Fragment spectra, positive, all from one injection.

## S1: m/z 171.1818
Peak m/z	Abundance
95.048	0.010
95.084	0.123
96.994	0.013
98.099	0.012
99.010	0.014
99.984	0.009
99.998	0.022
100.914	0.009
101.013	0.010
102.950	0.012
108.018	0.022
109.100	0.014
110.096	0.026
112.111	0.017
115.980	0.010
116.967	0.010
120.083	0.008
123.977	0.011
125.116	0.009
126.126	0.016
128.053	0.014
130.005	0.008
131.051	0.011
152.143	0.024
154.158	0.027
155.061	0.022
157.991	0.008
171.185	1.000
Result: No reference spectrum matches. No formula scored well. RT 6.8 min.

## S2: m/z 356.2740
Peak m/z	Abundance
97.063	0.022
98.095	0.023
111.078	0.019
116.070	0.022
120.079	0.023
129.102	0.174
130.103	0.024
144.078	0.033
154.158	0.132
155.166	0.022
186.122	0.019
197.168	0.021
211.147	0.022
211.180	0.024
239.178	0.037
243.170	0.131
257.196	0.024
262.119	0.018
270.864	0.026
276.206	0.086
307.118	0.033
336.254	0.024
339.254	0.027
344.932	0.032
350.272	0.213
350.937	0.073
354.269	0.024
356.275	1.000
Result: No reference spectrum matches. No formula scored well. By mass alone: 154.158 C10H20N+, 116.070 C5H10NO2+, 98.095 C6H12N+. RT 6.2 min.

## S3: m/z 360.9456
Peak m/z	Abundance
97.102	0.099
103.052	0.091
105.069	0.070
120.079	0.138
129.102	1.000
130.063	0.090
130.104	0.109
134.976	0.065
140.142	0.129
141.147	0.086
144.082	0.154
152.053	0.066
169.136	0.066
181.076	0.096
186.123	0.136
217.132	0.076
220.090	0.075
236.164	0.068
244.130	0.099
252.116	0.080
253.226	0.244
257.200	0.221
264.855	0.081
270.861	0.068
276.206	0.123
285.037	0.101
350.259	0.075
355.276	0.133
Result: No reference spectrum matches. No formula scored well. By mass alone: 140.142 C9H18N+, 97.102 C7H13+. RT 6.7 min.

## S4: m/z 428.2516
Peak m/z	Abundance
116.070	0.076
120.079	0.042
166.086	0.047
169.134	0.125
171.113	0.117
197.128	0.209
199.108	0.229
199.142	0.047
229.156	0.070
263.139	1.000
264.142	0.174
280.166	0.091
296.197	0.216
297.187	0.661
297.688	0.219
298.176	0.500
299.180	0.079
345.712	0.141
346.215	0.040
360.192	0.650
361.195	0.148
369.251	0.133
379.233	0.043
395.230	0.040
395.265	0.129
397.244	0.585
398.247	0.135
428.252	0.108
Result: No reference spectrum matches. No formula scored well. Neutral losses: C5H8 to 360.192. By mass alone: 116.070 C5H10NO2+. RT 6.0 min.

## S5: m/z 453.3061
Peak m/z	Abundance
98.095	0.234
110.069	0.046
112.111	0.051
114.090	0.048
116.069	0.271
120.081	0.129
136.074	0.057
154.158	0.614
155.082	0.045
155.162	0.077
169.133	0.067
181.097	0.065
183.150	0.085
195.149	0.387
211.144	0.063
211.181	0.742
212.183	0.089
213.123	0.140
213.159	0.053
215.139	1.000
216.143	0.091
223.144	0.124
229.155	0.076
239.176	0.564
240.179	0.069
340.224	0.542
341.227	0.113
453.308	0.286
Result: C23H41N4O5+; most likely C23H40N4O5 as [M+H]+. No structure assigned. Confidence 0.75. RT 5.5 min.
Peak assignments: m/z 98.095 C6H12N+ | m/z 112.111 C7H14N+ | m/z 114.090 C6H12NO+ | m/z 116.069 C5H10NO2+ | m/z 136.074 C8H10NO+ | m/z 154.158 C10H20N+ | m/z 155.082 C7H11N2O2+ | m/z 169.133 C9H17N2O+ | m/z 181.097 C9H13N2O2+ | m/z 183.150 C10H19N2O+ | m/z 195.149 C11H19N2O+ | m/z 211.144 C11H19N2O2+ | m/z 211.181 C12H23N2O+ | m/z 213.123 C10H17N2O3+ | m/z 213.159 C11H21N2O2+ | m/z 215.139 C10H19N2O3+ | m/z 223.144 C12H19N2O2+ | m/z 453.308 C23H41N4O5+ (precursor)

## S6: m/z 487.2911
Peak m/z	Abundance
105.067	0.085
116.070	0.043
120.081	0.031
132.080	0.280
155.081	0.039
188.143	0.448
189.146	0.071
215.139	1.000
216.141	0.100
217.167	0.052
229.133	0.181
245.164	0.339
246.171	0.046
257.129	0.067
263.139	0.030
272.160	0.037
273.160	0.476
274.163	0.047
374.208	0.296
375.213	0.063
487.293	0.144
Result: C26H39N4O5+; most likely C26H38N4O5 as [M+H]+. No structure assigned. Confidence 0.77. RT 6.5 min.
Peak assignments: m/z 105.067 C8H9+ | m/z 116.070 C5H10NO2+ | m/z 132.080 C9H10N+ | m/z 188.143 C13H18N+ | m/z 217.167 C14H21N2+ | m/z 229.133 C14H17N2O+ | m/z 245.164 C15H21N2O+ | m/z 273.160 C16H21N2O2+ | m/z 487.293 C26H39N4O5+ (precursor)

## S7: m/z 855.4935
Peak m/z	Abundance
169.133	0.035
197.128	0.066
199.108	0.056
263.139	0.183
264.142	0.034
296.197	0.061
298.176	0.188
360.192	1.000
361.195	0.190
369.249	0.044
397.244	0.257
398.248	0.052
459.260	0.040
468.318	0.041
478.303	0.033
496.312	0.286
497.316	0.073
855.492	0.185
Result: Tentatively CC(C)C(NC(=O)C(NC(=O)C1CCCN1C(=O)C(N)C(C)O)C(C)C)C(=O)NC(C(=O)N1CCCC1C(=O)N1CCCC1C(=O)NC(Cc1ccccc1)C(=O)O)C(C)C or a related isomer (C43H66N8O10, [M+H]+). Confidence 0.62. RT 6.0 min.
Peak assignments: m/z 197.128 C10H17N2O2+ | m/z 199.108 C9H15N2O3+ | m/z 855.492 C43H67N8O10+ (precursor)
Structure candidates for C43H66N8O10 [M+H]+, most likely first: CC(C)C(NC(=O)C(NC(=O)C1CCCN1C(=O)C(N)C(C)O)C(C)C)C(=O)NC(C(=O)N1CCCC1C(=O)N1CCCC1C(=O)NC(Cc1ccccc1)C(=O)O)C(C)C (0.62) | none of these (0.38)

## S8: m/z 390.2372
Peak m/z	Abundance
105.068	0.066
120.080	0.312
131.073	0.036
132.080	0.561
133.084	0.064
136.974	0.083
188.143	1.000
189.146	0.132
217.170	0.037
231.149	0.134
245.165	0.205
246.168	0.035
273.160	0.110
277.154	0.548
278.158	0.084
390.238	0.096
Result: Ion formula probably C21H32N3O4+. Confidence 0.78. RT 6.9 min.
Peak assignments: m/z 105.068 C8H9+ | m/z 132.080 C9H10N+ | m/z 188.143 C13H18N+ | m/z 231.149 C14H19N2O+ | m/z 245.165 C15H21N2O+ | m/z 273.160 C16H21N2O2+ | m/z 390.238 C21H32N3O4+ (precursor)

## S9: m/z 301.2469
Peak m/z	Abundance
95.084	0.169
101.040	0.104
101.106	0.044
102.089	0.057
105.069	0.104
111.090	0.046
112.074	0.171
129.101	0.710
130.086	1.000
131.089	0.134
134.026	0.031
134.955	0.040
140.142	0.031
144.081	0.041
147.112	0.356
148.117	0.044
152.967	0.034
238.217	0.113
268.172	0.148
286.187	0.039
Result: Likely Lys-C10:0, CCCCCCCCCC(=O)NC(CCCCN)C(=O)O (C16H32N2O3, [M+H]+). Confidence 0.73. RT 7.1 min.
Peak assignments: m/z 95.084 C7H11+ | m/z 101.106 C5H13N2+ | m/z 102.089 C5H12NO+ | m/z 105.069 C8H9+ | m/z 111.090 C6H11N2+ | m/z 112.074 C6H10NO+ | m/z 129.101 C6H13N2O+ | m/z 130.086 C6H12NO2+ (*C(CCCCN)C(=O)O) | m/z 144.081 C10H10N+ | m/z 147.112 C6H15N2O2+ (*NC(CCCCN)C(=O)O) | m/z 238.217 C15H28NO+ (CH5NO2 lost)
Structure candidates for C16H32N2O3 [M+H]+, most likely first: Lys-C10:0, CCCCCCCCCC(=O)NC(CCCCN)C(=O)O (0.73) | none of these (0.27)

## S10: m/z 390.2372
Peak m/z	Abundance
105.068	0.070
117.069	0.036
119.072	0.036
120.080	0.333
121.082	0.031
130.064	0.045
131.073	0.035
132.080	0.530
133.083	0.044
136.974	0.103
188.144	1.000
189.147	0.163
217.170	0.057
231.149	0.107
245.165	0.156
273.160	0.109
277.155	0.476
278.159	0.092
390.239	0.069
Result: Ion formula probably C21H32N3O4+. Confidence 0.78. RT 6.9 min.
Peak assignments: m/z 105.068 C8H9+ | m/z 130.064 C9H8N+ | m/z 132.080 C9H10N+ | m/z 188.144 C13H18N+ | m/z 217.170 C14H21N2+ | m/z 231.149 C14H19N2O+ | m/z 245.165 C15H21N2O+ | m/z 273.160 C16H21N2O2+ | m/z 390.239 C21H32N3O4+ (precursor)

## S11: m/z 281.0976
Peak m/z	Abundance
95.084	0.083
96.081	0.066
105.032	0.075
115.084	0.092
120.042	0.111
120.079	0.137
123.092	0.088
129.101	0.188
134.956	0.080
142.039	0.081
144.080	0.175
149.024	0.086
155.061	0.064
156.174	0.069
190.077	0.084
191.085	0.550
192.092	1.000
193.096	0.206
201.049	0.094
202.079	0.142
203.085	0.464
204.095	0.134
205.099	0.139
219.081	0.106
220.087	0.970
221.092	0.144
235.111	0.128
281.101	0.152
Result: Reads as calcium adduct ion (CaC14H22OCl+). Confidence 0.53. RT 6.6 min.

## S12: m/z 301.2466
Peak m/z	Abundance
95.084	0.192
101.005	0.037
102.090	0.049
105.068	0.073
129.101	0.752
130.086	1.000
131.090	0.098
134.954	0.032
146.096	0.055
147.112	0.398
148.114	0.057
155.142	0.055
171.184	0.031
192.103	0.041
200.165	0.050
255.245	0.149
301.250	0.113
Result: Likely Lys-C10:0, CCCCCCCCCC(=O)NC(CCCCN)C(=O)O (C16H32N2O3, [M+H]+). Likely class: Carboxylic acids and derivatives. Confidence 0.74. RT 6.8 min.
Peak assignments: m/z 95.084 C7H11+ | m/z 102.090 C5H12NO+ | m/z 105.068 C8H9+ | m/z 129.101 C6H13N2O+ | m/z 130.086 C6H12NO2+ (*C(CCCCN)C(=O)O) | m/z 146.096 C10H12N+ | m/z 147.112 C6H15N2O2+ (*NC(CCCCN)C(=O)O) | m/z 155.142 C10H19O+ (*C(=O)CCCCCCCCC) | m/z 200.165 C11H22NO2+
Structure candidates for C16H32N2O3 [M+H]+, most likely first: Lys-C10:0, CCCCCCCCCC(=O)NC(CCCCN)C(=O)O (0.74) | none of these (0.26)

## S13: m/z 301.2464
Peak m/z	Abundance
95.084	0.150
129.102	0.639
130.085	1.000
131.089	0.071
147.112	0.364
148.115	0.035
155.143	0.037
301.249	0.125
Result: Likely Lys-C10:0, CCCCCCCCCC(=O)NC(CCCCN)C(=O)O (C16H32N2O3, [M+H]+). Confidence 0.76. RT 6.8 min.
Peak assignments: m/z 95.084 C7H11+ | m/z 129.102 C6H13N2O+ | m/z 130.085 C6H12NO2+ (*C(CCCCN)C(=O)O) | m/z 147.112 C6H15N2O2+ (*NC(CCCCN)C(=O)O) | m/z 301.249 C16H33N2O3+ (precursor)
Structure candidates for C16H32N2O3 [M+H]+, most likely first: Lys-C10:0, CCCCCCCCCC(=O)NC(CCCCN)C(=O)O (0.76) | none of these (0.24)

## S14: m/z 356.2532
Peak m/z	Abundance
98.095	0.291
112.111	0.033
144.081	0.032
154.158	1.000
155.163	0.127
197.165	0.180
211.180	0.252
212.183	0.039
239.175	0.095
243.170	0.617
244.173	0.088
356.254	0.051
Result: C18H34N3O4+; most likely C18H33N3O4 as [M+H]+. No structure assigned. Confidence 0.78. RT 5.7 min.
Peak assignments: m/z 98.095 C6H12N+ | m/z 154.158 C10H20N+ | m/z 197.165 C11H21N2O+ | m/z 211.180 C12H23N2O+ | m/z 239.175 C13H23N2O2+ | m/z 356.254 C18H34N3O4+ (precursor)

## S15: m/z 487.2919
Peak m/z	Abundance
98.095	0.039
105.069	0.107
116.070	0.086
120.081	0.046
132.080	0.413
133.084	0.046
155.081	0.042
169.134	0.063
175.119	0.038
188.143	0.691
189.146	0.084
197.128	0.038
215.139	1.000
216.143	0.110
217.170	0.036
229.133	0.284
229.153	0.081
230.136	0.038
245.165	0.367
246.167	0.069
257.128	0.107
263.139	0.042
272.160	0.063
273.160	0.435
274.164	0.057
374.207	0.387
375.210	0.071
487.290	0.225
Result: C26H39N4O5+; most likely C26H38N4O5 as [M+H]+. No structure assigned. Confidence 0.76. RT 6.4 min.
Peak assignments: m/z 105.069 C8H9+ | m/z 116.070 C5H10NO2+ | m/z 132.080 C9H10N+ | m/z 155.081 C7H11N2O2+ | m/z 169.134 C9H17N2O+ | m/z 188.143 C13H18N+ | m/z 215.139 C10H19N2O3+ | m/z 229.133 C14H17N2O+ | m/z 229.153 C11H21N2O3+ | m/z 245.165 C15H21N2O+ | m/z 273.160 C16H21N2O2+ | m/z 487.290 C26H39N4O5+ (precursor)

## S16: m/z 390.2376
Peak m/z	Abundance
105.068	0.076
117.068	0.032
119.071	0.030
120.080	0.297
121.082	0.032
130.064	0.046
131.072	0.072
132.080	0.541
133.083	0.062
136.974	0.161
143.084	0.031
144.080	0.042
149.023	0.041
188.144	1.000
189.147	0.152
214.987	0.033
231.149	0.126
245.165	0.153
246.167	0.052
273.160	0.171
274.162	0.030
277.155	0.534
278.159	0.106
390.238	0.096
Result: Ion formula probably C21H32N3O4+. Confidence 0.78. RT 6.6 min.
Peak assignments: m/z 105.068 C8H9+ | m/z 130.064 C9H8N+ | m/z 132.080 C9H10N+ | m/z 144.080 C10H10N+ | m/z 149.023 C8H5O3+ | m/z 188.144 C13H18N+ | m/z 231.149 C14H19N2O+ | m/z 245.165 C15H21N2O+ | m/z 273.160 C16H21N2O2+ | m/z 390.238 C21H32N3O4+ (precursor)

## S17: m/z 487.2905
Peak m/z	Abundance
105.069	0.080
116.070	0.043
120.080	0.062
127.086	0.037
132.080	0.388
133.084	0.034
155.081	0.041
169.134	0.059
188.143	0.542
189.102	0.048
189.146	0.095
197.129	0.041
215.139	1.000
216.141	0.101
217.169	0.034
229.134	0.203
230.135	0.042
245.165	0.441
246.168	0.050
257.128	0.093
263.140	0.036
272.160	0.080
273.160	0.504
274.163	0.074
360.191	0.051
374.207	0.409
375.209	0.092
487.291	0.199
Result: C26H39N4O5+; most likely C26H38N4O5 as [M+H]+. No structure assigned. Confidence 0.77. RT 6.4 min.
Peak assignments: m/z 105.069 C8H9+ | m/z 116.070 C5H10NO2+ | m/z 132.080 C9H10N+ | m/z 155.081 C7H11N2O2+ | m/z 169.134 C9H17N2O+ | m/z 188.143 C13H18N+ | m/z 189.102 C11H13N2O+ | m/z 215.139 C10H19N2O3+ | m/z 229.134 C14H17N2O+ | m/z 245.165 C15H21N2O+ | m/z 257.128 C15H17N2O2+ | m/z 273.160 C16H21N2O2+ | m/z 487.291 C26H39N4O5+ (precursor)

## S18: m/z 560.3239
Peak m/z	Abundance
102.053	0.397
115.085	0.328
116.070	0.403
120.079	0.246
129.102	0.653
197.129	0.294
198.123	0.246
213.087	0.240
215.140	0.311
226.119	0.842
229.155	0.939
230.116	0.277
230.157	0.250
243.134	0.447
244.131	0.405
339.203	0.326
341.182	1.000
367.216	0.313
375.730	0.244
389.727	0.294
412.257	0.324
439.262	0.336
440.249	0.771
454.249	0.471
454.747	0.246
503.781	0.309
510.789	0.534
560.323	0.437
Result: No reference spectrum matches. No formula scored well. By mass alone: 116.070 C5H10NO2+, 115.085 C5H11N2O+, 102.053 C4H8NO2+. RT 6.3 min.

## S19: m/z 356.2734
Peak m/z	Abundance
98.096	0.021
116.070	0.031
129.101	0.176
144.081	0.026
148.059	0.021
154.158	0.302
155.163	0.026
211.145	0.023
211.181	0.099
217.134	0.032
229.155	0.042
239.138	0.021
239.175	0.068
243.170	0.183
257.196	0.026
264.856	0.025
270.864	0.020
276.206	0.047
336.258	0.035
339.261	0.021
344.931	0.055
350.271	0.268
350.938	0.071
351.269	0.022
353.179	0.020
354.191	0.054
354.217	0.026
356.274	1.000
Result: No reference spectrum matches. No formula scored well. By mass alone: 154.158 C10H20N+, 116.070 C5H10NO2+, 98.096 C6H12N+. RT 6.2 min.

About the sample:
Source: Photorhabdus or Xenorhabdus
MS platform: impact
Preparation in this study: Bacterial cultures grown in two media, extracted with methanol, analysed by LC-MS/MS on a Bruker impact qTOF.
Method: Bruker impact qTOF LC-MS/MS
Material: bacterial culture extract
Extract: methanol
Dataset: PhotoXeno Thai screen
